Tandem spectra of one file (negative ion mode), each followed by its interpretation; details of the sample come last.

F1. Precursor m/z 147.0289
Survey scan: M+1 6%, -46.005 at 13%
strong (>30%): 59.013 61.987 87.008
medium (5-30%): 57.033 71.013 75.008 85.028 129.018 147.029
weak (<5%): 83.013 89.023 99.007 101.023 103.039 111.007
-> Losses from the precursor: H2O to 129.018, C2H4O2 to 87.008. Composition C5H7O5-; not identified further. Retention time: 8.1 min. CE 30.

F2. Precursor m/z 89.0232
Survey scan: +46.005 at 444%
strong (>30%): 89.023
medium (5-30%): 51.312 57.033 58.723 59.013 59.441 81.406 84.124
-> Losses from the precursor: CH2O to 59.013. Ion C3H5O3-, likely [M-H]- of C3H6O3; structure open. Retention time: 8.2 min. CE 30.

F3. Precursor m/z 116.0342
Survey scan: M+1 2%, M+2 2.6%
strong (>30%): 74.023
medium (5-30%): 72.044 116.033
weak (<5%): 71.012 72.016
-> Losses from the precursor: C2H2O to 74.023. Low-mass fragments fit 74.023 C2H4NO2-, 72.044 C3H6NO-. Commonly read as 74.023 (glycinate), though other structures fit. Formula: undetermined. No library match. Retention time: 8.2 min. CE 30.

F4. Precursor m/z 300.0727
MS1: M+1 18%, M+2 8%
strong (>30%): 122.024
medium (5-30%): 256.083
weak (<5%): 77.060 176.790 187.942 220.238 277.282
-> Best ion formula, uncertain: C12H14NO8-. Retention time: 8.2 min. CE 30.
Candidates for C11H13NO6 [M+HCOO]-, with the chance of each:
30% ribosylnicotinic acid, O=C([O-])c1ccc[n+](C2OC(CO)C(O)C2O)c1
70% something else

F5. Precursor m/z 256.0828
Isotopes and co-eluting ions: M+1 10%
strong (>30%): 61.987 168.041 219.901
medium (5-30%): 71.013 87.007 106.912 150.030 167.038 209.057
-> Best ion formula, uncertain: C11H14NO6-. A better scan would help confirm this. Retention time: 8.2 min. CE 30.

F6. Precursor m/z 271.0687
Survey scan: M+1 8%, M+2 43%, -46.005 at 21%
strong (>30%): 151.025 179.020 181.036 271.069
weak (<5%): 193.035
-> Ranked ion formulas (unconfirmed): C9H11N4O6- (score 0.72, explains 95%). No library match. Retention time: 8.3 min. CE 30.

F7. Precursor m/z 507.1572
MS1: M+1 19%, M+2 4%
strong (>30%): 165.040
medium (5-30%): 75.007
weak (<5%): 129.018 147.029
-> Low-mass fragments fit 75.007 C2H3O3-. Ranked ion formulas (unconfirmed): C18H27N4O13- (score 0.21, explains 100%); C21H31O12S- (score 0.08, explains 100%). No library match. Retention time: 8.3 min. CE 30.

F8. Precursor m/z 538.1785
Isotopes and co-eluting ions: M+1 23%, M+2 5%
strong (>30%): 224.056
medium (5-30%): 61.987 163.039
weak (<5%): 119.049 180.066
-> Formula: undetermined. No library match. Retention time: 8.4 min. CE 30.

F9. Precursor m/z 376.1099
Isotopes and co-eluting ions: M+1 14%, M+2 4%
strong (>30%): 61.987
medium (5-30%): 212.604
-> Best ion formula, uncertain: C11H22NO13-. A better scan would help confirm this. Retention time: 8.4 min. CE 30.

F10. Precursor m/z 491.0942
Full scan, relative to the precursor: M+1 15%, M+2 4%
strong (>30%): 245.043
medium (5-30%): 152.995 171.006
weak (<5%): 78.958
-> Fragments: 171.006 C3H8O6P-, 152.995 C3H6O5P-, 78.958 O3P-. Best ion formula, uncertain: C12H29O16P2-. Retention time: 8.5 min. CE 30.

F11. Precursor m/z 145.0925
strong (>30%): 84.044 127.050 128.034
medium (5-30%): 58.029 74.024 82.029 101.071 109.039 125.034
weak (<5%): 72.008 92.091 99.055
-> Formula: undetermined. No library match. The spectrum may be mixed. Retention time: 8.5 min. CE 30.

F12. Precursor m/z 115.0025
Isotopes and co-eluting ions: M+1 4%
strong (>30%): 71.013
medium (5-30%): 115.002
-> Losses from the precursor: CO2 to 71.013. Ion C4H3O4-, likely [M-H]- of C4H4O4; structure open. Retention time: 8.5 min. CE 30.
Candidates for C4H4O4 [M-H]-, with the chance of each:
15% Fumaric acid, O=C(O)C=CC(=O)O
85% something else

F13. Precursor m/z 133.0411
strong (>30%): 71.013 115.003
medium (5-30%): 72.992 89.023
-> Formula: undetermined. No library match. The spectrum may be mixed. Retention time: 8.5 min. CE 30.

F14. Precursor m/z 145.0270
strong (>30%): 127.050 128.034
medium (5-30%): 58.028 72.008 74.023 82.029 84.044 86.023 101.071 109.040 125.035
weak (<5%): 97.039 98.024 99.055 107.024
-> Low-mass fragments fit 84.044 C4H6NO-. Formula: undetermined. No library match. The spectrum may be mixed. Retention time: 8.5 min. CE 30.

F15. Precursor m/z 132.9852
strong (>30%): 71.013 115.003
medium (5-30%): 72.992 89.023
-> Formula: undetermined. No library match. The spectrum may be mixed. Retention time: 8.5 min. CE 30.

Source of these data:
Organism or sample type: Arabidopsis thaliana
MS platform: Thermo Q Exactive HF hybrid Orbitrap
Method: HILIC amide, negative mode
Material: plant tissue
Project: Arabidopsis Nit1 knockout metabolomics
